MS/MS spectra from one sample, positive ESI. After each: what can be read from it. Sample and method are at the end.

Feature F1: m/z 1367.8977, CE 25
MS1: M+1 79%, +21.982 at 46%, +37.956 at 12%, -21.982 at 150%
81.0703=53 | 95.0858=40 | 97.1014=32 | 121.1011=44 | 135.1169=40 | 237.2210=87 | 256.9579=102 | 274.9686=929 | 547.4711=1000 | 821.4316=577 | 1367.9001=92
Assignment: Best ion formula, uncertain: C73H134NaO17P2+. Much of the strong signal is not assigned to this ion. RT 923 s.

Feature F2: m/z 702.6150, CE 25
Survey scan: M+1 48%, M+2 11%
87.0441=55 <C4H7O2+> | 89.0599=140 | 95.0856=84 <C7H11+> | 133.0857=179 | 177.1119=83 | 184.0731=224 <C7H15KNO2+> | 202.9481=48 | 214.0024=107 | 214.0238=97 | 226.9498=66 | 311.2593=73 <C19H35O3+> | 313.2725=238 | 339.2889=1000 <C21H39O3+> | 364.2608=246 <C20H39KNO2+>
Assignment: Probably Cer 43:1;O2, C43H85NO3, as [M+K]+. Another ion of the same compound would help confirm this. RT 924 s.

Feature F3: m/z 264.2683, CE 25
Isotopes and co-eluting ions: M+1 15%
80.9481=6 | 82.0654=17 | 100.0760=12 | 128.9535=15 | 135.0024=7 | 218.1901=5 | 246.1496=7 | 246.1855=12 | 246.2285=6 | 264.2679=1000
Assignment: Best ion formula, uncertain: C18H34N+. Another ion of the same compound would help confirm this. RT 924 s.

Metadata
Organism: Homo sapiens
Mass spectrometer: ABI Sciex 6600 TripleTOF
Genotype: wild type
Material: Cultured cells
Strain: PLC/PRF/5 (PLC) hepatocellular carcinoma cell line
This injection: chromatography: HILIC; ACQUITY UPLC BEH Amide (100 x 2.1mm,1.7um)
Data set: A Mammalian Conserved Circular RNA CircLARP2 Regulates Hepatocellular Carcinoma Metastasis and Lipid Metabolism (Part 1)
